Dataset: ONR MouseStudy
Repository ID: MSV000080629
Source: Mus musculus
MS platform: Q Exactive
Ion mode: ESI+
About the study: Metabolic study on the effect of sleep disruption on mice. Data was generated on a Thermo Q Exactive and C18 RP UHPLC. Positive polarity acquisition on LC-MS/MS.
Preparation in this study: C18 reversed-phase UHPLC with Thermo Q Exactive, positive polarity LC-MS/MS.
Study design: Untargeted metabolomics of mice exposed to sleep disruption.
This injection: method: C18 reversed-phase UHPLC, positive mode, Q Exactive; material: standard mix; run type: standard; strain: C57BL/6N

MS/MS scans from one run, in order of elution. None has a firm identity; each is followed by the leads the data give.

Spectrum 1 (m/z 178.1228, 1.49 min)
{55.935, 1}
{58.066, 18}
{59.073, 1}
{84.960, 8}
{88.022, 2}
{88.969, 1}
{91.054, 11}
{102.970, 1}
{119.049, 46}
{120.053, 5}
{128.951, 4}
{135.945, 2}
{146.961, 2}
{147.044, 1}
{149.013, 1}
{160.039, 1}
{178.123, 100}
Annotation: The ion is C11H16NO+. This scan alone may not settle the call.
Peaks: 58.066: C3H8N+ loss of C8H8O; 91.054: C7H7+ loss of C4H9NO; 119.049: C8H7O+ loss of C3H9N; 178.123: C11H16NO+ precursor
Candidates for C11H16NO [M]+, with the chance of each: (2-formylphenyl)methyl-trimethylazanium, C[N+](C)(C)Cc1ccccc1C=O, p=34%; (3-formylphenyl)methyl-trimethylazanium, C[N+](C)(C)Cc1cccc(C=O)c1, p=17%; trimethyl(phenacyl)azanium, C[N+](C)(C)CC(=O)c1ccccc1, p=7%; (4-formylphenyl)methyl-trimethylazanium, C[N+](C)(C)Cc1ccc(C=O)cc1, p=5%; other, p=37%

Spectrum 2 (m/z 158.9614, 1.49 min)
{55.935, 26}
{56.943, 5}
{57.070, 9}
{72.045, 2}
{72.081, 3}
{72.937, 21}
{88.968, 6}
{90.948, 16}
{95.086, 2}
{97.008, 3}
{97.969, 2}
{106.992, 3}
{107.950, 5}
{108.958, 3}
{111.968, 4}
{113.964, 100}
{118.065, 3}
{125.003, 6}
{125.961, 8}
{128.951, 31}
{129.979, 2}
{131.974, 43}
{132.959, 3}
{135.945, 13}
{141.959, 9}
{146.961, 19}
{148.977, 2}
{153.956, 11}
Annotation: Likely inorganic or metal-containing ion.

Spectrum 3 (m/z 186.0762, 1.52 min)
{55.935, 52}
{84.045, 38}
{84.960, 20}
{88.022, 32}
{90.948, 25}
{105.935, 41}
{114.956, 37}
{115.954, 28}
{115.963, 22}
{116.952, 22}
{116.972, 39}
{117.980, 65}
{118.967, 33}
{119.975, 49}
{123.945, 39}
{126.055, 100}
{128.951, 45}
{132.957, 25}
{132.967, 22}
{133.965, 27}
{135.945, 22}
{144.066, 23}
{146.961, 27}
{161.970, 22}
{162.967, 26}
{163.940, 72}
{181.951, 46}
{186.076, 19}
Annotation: The ion is C8H12NO4+. This scan alone may not settle the call. Some main peaks are unassigned, so the spectrum may be mixed.

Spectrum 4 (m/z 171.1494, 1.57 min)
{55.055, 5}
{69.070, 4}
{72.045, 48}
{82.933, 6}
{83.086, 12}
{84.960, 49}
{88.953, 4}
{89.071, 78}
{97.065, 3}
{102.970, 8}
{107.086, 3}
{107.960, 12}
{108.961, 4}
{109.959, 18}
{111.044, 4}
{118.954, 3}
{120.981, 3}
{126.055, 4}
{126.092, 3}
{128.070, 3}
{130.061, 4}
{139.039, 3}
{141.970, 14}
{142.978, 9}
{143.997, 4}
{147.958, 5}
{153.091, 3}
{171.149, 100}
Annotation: Likely formula C9H18N2O ([M+H]+, ion C9H19N2O+). This scan alone may not settle the call.
Peaks: 55.055: C4H7+ loss of C5H12N2O; 69.070: C5H9+ loss of C4H10N2O; 72.045: C3H6NO+ loss of C6H13N; 83.086: C6H11+ loss of C3H8N2O; 89.071: C3H9N2O+ loss of C6H10; 126.092: C7H12NO+ loss of C2H7N; 171.149: C9H19N2O+ precursor
Candidates for C9H18N2O [M+H]+, with the chance of each: 3-Cyclohexyl-1,1-dimethylurea, CN(C)C(=O)NC1CCCCC1, p=10%; 1-Cyclohexyl-3-ethylurea, CCNC(=O)NC1CCCCC1, p=3%; other, p=87%

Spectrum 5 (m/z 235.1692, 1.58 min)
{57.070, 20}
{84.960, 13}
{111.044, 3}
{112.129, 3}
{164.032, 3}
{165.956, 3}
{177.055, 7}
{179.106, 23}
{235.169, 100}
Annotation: Likely formula C15H22O2 ([M+H]+, ion C15H23O2+). This scan alone may not settle the call.
Peaks: 57.070: C4H9+ loss of C11H14O2; 111.044: C6H7O2+ loss of C9H16; 179.106: C11H15O2+ loss of C4H8; 235.169: C15H23O2+ precursor
Candidates for C15H22O2 [M+H]+, with the chance of each: 3,5-Ditert-butyl-4-hydroxybenzaldehyde, CC(C)(C)c1cc(C=O)cc(C(C)(C)C)c1O, p=27%; methyl 4-(2,3-dimethylpentan-2-yl)benzoate, CCC(C)C(C)(C)c1ccc(C(=O)OC)cc1, p=6%; 3,5-Di-tert-butylsalicylaldehyde, CC(C)(C)c1cc(C=O)c(O)c(C(C)(C)C)c1, p=6%; other, p=61%

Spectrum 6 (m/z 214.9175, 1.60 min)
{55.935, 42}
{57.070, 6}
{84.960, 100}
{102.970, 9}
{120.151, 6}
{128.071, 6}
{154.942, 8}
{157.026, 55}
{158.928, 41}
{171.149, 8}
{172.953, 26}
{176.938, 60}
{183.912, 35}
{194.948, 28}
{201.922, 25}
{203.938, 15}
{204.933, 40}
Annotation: Likely inorganic or metal-containing ion.

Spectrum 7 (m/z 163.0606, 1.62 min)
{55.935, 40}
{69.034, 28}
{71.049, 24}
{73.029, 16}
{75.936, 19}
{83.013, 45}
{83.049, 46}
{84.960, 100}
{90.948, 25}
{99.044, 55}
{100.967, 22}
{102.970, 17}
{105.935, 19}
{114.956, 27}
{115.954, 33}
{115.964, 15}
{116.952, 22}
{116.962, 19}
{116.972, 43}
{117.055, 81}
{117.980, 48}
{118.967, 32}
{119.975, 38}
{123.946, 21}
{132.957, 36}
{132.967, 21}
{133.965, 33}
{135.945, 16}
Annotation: The ion is C6H11O5+. Some main peaks are unassigned, so the spectrum may be mixed.

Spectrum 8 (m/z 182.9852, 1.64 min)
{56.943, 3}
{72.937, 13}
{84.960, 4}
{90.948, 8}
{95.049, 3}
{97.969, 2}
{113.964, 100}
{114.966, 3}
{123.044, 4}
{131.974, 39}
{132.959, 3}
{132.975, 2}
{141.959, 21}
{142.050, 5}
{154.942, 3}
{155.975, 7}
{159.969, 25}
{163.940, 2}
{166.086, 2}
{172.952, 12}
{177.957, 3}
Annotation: Likely inorganic or metal-containing ion.

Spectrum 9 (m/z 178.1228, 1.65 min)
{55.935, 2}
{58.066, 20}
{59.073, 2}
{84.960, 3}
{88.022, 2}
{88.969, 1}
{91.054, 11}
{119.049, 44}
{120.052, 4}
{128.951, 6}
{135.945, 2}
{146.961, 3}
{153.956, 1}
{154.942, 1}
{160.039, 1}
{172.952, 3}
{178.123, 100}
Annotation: The ion is C11H16NO+. This scan alone may not settle the call.
Peaks: 58.066: C3H8N+ loss of C8H8O; 91.054: C7H7+ loss of C4H9NO; 119.049: C8H7O+ loss of C3H9N; 178.123: C11H16NO+ precursor
Candidates for C11H16NO [M]+, with the chance of each: (2-formylphenyl)methyl-trimethylazanium, C[N+](C)(C)Cc1ccccc1C=O, p=34%; (3-formylphenyl)methyl-trimethylazanium, C[N+](C)(C)Cc1cccc(C=O)c1, p=17%; trimethyl(phenacyl)azanium, C[N+](C)(C)CC(=O)c1ccccc1, p=7%; (4-formylphenyl)methyl-trimethylazanium, C[N+](C)(C)Cc1ccc(C=O)cc1, p=5%; other, p=37%

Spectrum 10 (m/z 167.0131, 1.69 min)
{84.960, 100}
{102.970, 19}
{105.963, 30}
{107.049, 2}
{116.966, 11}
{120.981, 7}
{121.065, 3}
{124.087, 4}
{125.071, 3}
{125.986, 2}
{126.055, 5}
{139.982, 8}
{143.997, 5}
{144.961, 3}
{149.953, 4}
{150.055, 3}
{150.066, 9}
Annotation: Likely inorganic or metal-containing ion.

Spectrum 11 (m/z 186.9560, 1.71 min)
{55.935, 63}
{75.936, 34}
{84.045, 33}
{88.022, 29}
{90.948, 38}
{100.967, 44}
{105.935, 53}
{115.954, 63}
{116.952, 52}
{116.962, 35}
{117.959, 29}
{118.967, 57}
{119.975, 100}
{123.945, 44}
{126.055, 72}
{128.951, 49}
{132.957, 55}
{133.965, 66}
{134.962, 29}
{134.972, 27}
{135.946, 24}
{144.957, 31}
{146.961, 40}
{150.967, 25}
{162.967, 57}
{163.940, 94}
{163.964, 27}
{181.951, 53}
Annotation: Likely inorganic or metal-containing ion. This scan alone may not settle the call.

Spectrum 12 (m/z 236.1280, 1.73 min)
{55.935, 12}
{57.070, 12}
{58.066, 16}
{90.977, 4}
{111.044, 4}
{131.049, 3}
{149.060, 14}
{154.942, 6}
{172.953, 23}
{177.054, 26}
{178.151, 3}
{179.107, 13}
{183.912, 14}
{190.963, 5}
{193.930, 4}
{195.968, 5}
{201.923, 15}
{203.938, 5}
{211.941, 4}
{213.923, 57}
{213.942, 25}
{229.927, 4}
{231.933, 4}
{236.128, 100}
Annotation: Ion formula probably C13H18NO3+.

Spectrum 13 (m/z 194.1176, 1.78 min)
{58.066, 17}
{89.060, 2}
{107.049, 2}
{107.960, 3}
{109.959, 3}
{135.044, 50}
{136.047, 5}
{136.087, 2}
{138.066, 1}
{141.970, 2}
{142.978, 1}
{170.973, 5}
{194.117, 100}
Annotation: Likely formula C11H15NO2 ([M+H]+, ion C11H16NO2+). This scan alone may not settle the call.
Peaks: 58.066: C3H8N+ loss of C8H8O2; 107.049: C7H7O+ loss of C4H9NO; 135.044: C8H7O2+ loss of C3H9N; 194.117: C11H16NO2+ precursor

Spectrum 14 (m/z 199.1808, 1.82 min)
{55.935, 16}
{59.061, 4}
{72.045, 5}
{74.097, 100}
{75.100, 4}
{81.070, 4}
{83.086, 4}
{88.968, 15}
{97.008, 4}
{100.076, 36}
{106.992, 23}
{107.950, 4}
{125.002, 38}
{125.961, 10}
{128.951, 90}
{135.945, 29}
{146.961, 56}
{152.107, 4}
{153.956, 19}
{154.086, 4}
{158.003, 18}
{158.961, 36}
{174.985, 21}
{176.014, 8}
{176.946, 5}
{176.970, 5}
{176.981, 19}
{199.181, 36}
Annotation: Ion formula probably C11H23N2O+. This scan alone may not settle the call. Some main peaks are unassigned, so the spectrum may be mixed.

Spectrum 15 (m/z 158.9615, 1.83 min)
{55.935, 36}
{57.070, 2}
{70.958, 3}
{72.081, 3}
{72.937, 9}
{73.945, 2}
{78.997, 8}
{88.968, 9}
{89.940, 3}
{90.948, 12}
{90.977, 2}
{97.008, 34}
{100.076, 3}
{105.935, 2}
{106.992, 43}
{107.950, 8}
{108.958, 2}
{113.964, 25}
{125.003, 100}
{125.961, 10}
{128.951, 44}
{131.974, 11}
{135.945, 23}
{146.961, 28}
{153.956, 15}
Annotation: Likely inorganic or metal-containing ion.

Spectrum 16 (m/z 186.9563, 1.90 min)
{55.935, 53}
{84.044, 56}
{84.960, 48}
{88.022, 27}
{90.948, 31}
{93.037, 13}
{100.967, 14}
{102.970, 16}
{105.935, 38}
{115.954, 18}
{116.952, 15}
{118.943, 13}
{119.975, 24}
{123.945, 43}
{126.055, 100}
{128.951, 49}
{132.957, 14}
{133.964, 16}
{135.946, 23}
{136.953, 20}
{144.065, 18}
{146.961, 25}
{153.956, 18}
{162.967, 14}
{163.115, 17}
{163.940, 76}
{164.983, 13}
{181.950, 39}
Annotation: Likely inorganic or metal-containing ion.

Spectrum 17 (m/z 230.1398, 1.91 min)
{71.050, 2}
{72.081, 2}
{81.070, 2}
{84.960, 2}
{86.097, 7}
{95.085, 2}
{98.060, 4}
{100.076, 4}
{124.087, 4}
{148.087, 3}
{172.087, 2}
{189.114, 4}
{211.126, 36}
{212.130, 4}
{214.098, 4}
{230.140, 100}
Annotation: The ion is C12H16N5+. This scan alone may not settle the call.

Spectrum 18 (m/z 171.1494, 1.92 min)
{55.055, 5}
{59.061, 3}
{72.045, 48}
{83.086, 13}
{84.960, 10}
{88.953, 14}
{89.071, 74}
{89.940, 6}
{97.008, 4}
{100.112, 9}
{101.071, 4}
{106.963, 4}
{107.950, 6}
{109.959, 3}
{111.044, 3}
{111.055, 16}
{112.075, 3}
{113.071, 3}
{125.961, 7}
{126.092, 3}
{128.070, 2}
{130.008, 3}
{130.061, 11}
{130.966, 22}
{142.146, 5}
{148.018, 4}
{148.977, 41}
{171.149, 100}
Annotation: [M+H]+ of C9H18N2O; best candidate, uncertain: 3-Cyclohexyl-1,1-dimethylurea, CN(C)C(=O)NC1CCCCC1.
Peaks: 55.055: C4H7+ loss of C5H12N2O; 72.045: C3H6NO+ loss of C6H13N; 83.086: C6H11+ loss of C3H8N2O; 89.071: C3H9N2O+ loss of C6H10; 100.112: C6H14N+ loss of C3H5NO; 101.071: C4H9N2O+ loss of C5H10; 171.149: C9H19N2O+ precursor
Candidates for C9H18N2O [M+H]+, with the chance of each: 3-Cyclohexyl-1,1-dimethylurea, CN(C)C(=O)NC1CCCCC1, p=57%; other, p=43%

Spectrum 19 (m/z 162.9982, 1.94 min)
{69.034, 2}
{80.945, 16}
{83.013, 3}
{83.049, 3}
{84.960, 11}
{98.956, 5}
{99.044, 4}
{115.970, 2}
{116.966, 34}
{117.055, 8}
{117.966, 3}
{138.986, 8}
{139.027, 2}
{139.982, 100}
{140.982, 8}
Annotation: Likely inorganic or metal-containing ion.
